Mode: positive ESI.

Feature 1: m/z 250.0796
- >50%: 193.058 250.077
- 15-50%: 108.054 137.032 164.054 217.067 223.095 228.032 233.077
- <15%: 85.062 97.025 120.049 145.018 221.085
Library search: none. No confident formula. RT = 145 s

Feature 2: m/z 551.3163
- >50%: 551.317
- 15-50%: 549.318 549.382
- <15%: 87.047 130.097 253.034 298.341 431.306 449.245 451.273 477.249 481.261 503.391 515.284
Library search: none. No confident formula. Small ions: 130.097 C5H12N3O+. RT = 465 s

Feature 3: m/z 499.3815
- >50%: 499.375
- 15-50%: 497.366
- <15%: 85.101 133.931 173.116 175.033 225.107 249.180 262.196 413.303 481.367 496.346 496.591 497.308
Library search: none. No confident formula. Small ions: 85.101 C6H13+. RT = 447 s

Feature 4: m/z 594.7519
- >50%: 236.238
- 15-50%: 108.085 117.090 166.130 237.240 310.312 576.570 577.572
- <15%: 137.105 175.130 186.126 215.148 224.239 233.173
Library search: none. No confident formula. RT = 564 s

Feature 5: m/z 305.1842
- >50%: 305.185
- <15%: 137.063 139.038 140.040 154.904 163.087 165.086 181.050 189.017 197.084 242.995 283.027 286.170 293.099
Ion formula probably C15H26N2NaO3+. Another ion of the same compound would help confirm this. RT = 140 s

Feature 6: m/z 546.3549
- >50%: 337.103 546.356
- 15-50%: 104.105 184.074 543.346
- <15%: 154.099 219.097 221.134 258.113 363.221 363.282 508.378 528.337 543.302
Ion formula C28H53NO7P+; adduct and structure open. RT = 346 s

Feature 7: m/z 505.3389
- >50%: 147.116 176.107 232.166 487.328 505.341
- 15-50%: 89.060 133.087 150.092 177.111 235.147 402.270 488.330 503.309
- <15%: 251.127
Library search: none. No confident formula. Mass differences fit H2O to 487.328. Small ions: 147.116 C11H15+, 89.060 C4H9O2+. RT = 161 s

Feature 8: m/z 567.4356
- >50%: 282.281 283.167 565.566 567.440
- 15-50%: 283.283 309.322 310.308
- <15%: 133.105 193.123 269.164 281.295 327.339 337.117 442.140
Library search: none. No confident formula. RT = 585 s

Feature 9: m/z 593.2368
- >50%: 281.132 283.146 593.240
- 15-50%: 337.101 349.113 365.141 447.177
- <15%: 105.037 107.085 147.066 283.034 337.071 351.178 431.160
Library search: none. No confident formula. Mass differences fit C6H10O4 to 447.177. Small ions: 107.085 C8H11+. RT = 144 s

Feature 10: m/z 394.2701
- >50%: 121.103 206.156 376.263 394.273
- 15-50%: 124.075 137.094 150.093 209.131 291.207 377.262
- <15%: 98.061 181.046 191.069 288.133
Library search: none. No confident formula. RT = 155 s

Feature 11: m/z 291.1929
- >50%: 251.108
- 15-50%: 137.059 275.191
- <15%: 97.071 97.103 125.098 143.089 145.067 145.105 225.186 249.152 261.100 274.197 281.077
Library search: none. No confident formula. RT = 232 s

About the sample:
Source: Homo sapiens
Instrument: maXis
Run details: material: feces
Dataset: Danone fermentation study
Tags: fecal, fermentation, fermented foods
MassIVE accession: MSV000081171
